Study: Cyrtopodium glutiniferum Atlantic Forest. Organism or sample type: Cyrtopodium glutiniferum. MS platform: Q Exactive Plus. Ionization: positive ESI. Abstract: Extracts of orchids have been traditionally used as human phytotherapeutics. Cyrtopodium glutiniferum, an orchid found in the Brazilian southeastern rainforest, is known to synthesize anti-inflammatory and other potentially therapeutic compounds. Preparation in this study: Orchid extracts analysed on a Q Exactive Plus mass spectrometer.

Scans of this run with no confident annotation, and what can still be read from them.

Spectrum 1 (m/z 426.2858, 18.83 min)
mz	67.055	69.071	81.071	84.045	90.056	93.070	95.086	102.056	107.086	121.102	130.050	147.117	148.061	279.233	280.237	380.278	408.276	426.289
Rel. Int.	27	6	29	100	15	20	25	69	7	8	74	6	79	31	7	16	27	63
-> Ion C23H40NO6+, likely [M+H]+ of C23H39NO6; structure open. (p = 0.84).
Annotated peaks: 67.055 C5H7+ | 69.071 C5H9+ | 81.071 C6H9+ | 84.045 C4H6NO+ | 90.056 C3H8NO2+ | 93.070 C7H9+ | 95.086 C7H11+ | 102.056 C4H8NO2+ | 107.086 C8H11+ | 121.102 C9H13+ | 130.050 C5H8NO3+ | 147.117 C11H15+ | 148.061 C5H10NO4+ | 279.233 C18H31O2+ | 408.276 C23H38NO5+ | 426.289 C23H40NO6+ precursor

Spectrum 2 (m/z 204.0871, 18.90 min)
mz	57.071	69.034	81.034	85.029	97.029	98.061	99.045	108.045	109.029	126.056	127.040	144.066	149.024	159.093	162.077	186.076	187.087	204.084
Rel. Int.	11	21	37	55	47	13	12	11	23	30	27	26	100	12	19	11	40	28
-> The ion is C8H14NO5+. (p = 0.99).
Annotated peaks: 57.071 C4H9+ | 69.034 C4H5O+ | 81.034 C5H5O+ | 85.029 C4H5O2+ | 97.029 C5H5O2+ | 98.061 C5H8NO+ | 99.045 C5H7O2+ | 108.045 C6H6NO+ | 109.029 C6H5O2+ | 126.056 C6H8NO2+ | 127.040 C6H7O3+ | 144.066 C6H10NO3+ | 162.077 C6H12NO4+ | 186.076 C8H12NO4+

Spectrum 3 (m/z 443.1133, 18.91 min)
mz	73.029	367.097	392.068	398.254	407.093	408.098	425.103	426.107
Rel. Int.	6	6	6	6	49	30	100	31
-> Ion C26H19O7+, likely [M+H]+ of C26H18O7; structure open. (p = 0.77).
Annotated peaks: 73.029 C3H5O2+ | 407.093 C26H15O5+ | 425.103 C26H17O6+

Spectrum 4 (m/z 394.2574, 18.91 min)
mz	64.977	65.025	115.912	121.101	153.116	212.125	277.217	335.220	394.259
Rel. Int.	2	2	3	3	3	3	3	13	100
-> Best ion formula, uncertain: C20H37NNaO5+. This ion alone may not settle the call.

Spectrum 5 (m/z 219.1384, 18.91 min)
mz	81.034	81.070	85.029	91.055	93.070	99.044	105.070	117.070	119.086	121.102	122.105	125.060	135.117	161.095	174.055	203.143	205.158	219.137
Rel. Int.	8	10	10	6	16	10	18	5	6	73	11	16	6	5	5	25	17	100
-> Small ions: 121.102 C9H13+, 117.070 C9H9+, 105.070 C8H9+, 99.044 C5H7O2+, 93.070 C7H9+, 91.055 C7H7+, 85.029 C4H5O2+, 81.070 C6H9+, 81.034 C5H5O+. No formula scored well. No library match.

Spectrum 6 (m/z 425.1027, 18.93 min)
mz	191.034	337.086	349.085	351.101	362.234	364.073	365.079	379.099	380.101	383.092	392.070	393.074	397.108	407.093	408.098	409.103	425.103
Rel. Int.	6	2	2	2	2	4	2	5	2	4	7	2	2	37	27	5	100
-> Best ion formula, uncertain: C26H17O6+. This ion alone may not settle the call. (p = 0.87).
Annotated peaks: 191.034 C10H7O4+ | 379.099 C25H15O4+ | 383.092 C24H15O5+ | 397.108 C25H17O5+ | 407.093 C26H15O5+ | 425.103 C26H17O6+ precursor

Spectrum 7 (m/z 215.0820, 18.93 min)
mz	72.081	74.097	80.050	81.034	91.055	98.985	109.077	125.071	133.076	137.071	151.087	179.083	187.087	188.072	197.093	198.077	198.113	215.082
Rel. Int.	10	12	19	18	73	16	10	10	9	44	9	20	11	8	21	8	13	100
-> The ion is C12H11N2O2+.

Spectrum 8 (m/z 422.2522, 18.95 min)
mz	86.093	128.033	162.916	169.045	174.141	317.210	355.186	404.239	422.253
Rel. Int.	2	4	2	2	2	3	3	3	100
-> Ion C21H37NNaO6+, likely [M+Na]+ of C21H37NO6; structure open.

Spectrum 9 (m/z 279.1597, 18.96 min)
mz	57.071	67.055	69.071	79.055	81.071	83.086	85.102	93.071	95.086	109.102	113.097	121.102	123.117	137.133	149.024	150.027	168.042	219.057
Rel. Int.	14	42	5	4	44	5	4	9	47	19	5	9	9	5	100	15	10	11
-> Ion C16H23O4+, likely [M+H]+ of C16H22O4; structure open. Class: Benzene and substituted derivatives. (p = 0.97).
Ranked candidates for C16H22O4 [M+H]+: 0.30 Dibutyl phthalate, CCCCOC(=O)c1ccccc1C(=O)OCCCC | 0.06 Diisobutyl phthalate, CC(C)COC(=O)c1ccccc1C(=O)OCC(C)C | 0.64 other
Annotated peaks: 57.071 C4H9+ | 67.055 C5H7+ | 69.071 C5H9+ | 79.055 C6H7+ | 81.071 C6H9+ | 83.086 C6H11+ | 85.102 C6H13+ | 93.071 C7H9+ | 95.086 C7H11+ | 109.102 C8H13+ | 113.097 C7H13O+ | 121.102 C9H13+ | 123.117 C9H15+ | 137.133 C10H17+ | 149.024 C8H5O3+

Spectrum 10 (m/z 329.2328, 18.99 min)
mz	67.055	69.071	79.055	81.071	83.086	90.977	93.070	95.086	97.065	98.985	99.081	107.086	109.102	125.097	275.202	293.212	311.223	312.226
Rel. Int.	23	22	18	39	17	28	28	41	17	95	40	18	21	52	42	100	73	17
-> A weak lead: FA 18:2;O3, C18H32O5, [M+H]+. (p = 0.55).
Annotated peaks: 67.055 C5H7+ | 69.071 C5H9+ | 79.055 C6H7+ | 81.071 C6H9+ | 83.086 C6H11+ | 93.070 C7H9+ | 95.086 C7H11+ | 97.065 C6H9O+ | 99.081 C6H11O+ | 107.086 C8H11+ | 109.102 C8H13+ | 125.097 C8H13O+ | 275.202 C18H27O2+ | 293.212 C18H29O3+ | 311.223 C18H31O4+

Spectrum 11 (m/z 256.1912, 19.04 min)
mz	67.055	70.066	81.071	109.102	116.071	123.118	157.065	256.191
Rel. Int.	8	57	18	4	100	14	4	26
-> Ion C14H26NO3+, likely [M+H]+ of C14H25NO3; structure open. Class: Carboxylic acids and derivatives. (p = 0.88).
Annotated peaks: 67.055 C5H7+ | 70.066 C4H8N+ | 81.071 C6H9+ | 109.102 C8H13+ | 116.071 C5H10NO2+ | 123.118 C9H15+ | 256.191 C14H26NO3+ precursor

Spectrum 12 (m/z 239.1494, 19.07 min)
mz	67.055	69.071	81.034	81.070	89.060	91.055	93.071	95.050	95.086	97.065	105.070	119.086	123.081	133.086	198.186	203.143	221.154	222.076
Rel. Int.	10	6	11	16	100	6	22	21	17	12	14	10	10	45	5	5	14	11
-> Likely pentaethylene glycol, OCCOCCOCCOCCOCCO (C10H22O6, [M+H]+). (p = 0.74).
Ranked candidates for C10H22O6 [M+H]+: 0.74 pentaethylene glycol, OCCOCCOCCOCCOCCO | 0.26 other
Annotated peaks: 67.055 C5H7+ | 69.071 C5H9+ | 81.034 C5H5O+ | 81.070 C6H9+ | 89.060 C4H9O2+ (*CCOCCO) | 91.055 C7H7+ | 93.071 C7H9+ | 95.050 C6H7O+ | 95.086 C7H11+ | 97.065 C6H9O+ | 105.070 C8H9+ | 119.086 C9H11+ | 123.081 C8H11O+ | 133.086 C6H13O3+ (*CCOCCOCCO)

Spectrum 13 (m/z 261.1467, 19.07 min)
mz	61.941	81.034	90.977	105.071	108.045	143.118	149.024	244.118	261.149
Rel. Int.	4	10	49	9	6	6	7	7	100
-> The ion is C14H22NaO3+. This ion alone may not settle the call.

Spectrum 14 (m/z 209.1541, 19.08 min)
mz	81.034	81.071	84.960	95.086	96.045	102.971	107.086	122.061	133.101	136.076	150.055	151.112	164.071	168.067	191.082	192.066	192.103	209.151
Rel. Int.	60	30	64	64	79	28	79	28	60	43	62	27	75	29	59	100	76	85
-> Small ions: 107.086 C8H11+, 95.086 C7H11+, 81.071 C6H9+, 81.034 C5H5O+. No formula scored well. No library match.

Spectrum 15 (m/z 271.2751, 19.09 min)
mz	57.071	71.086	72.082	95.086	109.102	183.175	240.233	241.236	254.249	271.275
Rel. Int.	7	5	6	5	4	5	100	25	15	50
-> Tentatively N-[3-(methylamino)propyl]dodecanamide, CCCCCCCCCCCC(=O)NCCCNC or a related isomer (C16H34N2O, [M+H]+). (p = 0.64).
Ranked candidates for C16H34N2O [M+H]+: 0.64 N-[3-(methylamino)propyl]dodecanamide, CCCCCCCCCCCC(=O)NCCCNC | 0.36 other
Annotated peaks: 57.071 C4H9+ | 71.086 C5H11+ | 72.082 C4H10N+ | 95.086 C7H11+ | 109.102 C8H13+ | 183.175 C12H23O+ | 240.233 C15H30NO+ | 254.249 C16H32NO+ | 271.275 C16H35N2O+ precursor

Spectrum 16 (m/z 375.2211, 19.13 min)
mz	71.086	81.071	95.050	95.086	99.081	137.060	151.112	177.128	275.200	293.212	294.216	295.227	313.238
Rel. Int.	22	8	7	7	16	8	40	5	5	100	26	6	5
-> Small ions: 151.112 C10H15O+, 99.081 C6H11O+, 95.086 C7H11+, 95.050 C6H7O+, 81.071 C6H9+. Ranked ion formulas (unconfirmed): C19H35O5S+ (score 0.21, explains 68%). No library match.

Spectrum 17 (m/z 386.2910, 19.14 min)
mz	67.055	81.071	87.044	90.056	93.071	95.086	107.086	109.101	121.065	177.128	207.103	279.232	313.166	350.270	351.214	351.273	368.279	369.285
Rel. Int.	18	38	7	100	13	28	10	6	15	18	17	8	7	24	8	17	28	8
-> A weak lead: FA 18:1;O2 amide of alanine, C21H39NO5, [M+H]+. (p = 0.59).
Annotated peaks: 67.055 C5H7+ | 81.071 C6H9+ | 87.044 C4H7O2+ | 90.056 C3H8NO2+ | 93.071 C7H9+ | 95.086 C7H11+ | 107.086 C8H11+ | 109.101 C8H13+ | 121.065 C8H9O+ | 177.128 C12H17O+ | 207.103 C12H15O3+

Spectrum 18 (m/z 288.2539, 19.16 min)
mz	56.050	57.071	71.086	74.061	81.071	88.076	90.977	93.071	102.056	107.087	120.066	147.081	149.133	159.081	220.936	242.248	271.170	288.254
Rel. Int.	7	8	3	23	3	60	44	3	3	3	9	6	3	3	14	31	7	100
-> Ion C16H34NO3+, likely [M+H]+ of C16H33NO3; structure open. Class: Carboxylic acids and derivatives. (p = 0.91).
Ranked candidates for C16H33NO3 [M+H]+: 0.25 2-[dodecyl(2-hydroxyethyl)amino]acetic acid, CCCCCCCCCCCCN(CCO)CC(=O)O | 0.75 other
Annotated peaks: 56.050 C3H6N+ | 57.071 C4H9+ | 71.086 C5H11+ | 74.061 C3H8NO+ | 81.071 C6H9+ | 88.076 C4H10NO+ | 93.071 C7H9+ | 102.056 C4H8NO2+ | 107.087 C8H11+ | 120.066 C4H10NO3+ | 149.133 C11H17+ | 242.248 C15H32NO+ | 288.254 C16H34NO3+ precursor

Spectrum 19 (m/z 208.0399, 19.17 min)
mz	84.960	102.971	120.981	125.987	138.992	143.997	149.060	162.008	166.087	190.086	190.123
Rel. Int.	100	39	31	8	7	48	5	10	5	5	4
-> Reads as calcium adduct ion (CaC7H10N3O2+). (p = 0.80)

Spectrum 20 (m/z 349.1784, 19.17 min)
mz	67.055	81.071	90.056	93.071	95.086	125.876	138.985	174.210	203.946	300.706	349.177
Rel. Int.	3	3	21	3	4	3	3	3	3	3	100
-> Small ions: 95.086 C7H11+, 93.071 C7H9+, 90.056 C3H8NO2+, 81.071 C6H9+, 67.055 C5H7+. No formula scored well. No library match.

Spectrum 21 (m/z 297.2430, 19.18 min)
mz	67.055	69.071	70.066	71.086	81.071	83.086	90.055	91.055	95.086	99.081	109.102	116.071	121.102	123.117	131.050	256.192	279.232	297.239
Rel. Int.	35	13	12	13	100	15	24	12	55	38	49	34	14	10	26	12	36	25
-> Small ions: 121.102 C9H13+, 109.102 C8H13+, 99.081 C6H11O+, 95.086 C7H11+, 91.055 C7H7+, 90.055 C3H8NO2+, 83.086 C6H11+, 81.071 C6H9+, 71.086 C5H11+, 70.066 C4H8N+, 69.071 C5H9+, 67.055 C5H7+. No formula scored well. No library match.

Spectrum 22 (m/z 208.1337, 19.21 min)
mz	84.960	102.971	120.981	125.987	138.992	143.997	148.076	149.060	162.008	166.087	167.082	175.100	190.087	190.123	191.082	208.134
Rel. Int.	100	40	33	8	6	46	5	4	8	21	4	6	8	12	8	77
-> Best ion formula, uncertain: C12H18NO2+. This spectrum alone may not be enough to confirm it. Some main peaks are unassigned, so the spectrum may be mixed.

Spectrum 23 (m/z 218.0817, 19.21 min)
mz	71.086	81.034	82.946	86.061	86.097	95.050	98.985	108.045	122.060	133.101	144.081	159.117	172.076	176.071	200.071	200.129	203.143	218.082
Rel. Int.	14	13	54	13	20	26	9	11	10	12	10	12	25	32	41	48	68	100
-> The ion is C12H12NO3+. This ion alone may not settle the call.

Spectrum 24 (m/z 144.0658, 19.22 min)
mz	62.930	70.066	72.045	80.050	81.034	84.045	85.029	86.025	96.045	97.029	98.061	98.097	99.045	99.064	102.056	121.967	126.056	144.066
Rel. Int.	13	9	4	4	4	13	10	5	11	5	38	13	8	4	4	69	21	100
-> The ion is C6H10NO3+. (p = 1.00).
Annotated peaks: 70.066 C4H8N+ | 72.045 C3H6NO+ | 80.050 C5H6N+ | 81.034 C5H5O+ | 84.045 C4H6NO+ | 85.029 C4H5O2+ | 86.025 C3H4NO2+ | 96.045 C5H6NO+ | 97.029 C5H5O2+ | 98.061 C5H8NO+ | 99.045 C5H7O2+ | 102.056 C4H8NO2+ | 126.056 C6H8NO2+ | 144.066 C6H10NO3+ precursor

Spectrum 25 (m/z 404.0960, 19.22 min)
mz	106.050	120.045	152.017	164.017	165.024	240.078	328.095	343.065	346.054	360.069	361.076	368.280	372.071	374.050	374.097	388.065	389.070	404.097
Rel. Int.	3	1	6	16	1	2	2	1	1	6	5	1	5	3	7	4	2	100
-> Best ion formula, uncertain: C23H18NO4S+. (p = 0.56).
Annotated peaks: 106.050 C3H8NO3+ | 120.045 C7H6NO+ | 152.017 C7H6NOS+ | 164.017 C8H6NOS+ | 372.071 C22H14NO3S+ | 374.050 C21H12NO4S+ | 388.065 C22H14NO4S+ | 404.097 C23H18NO4S+ precursor
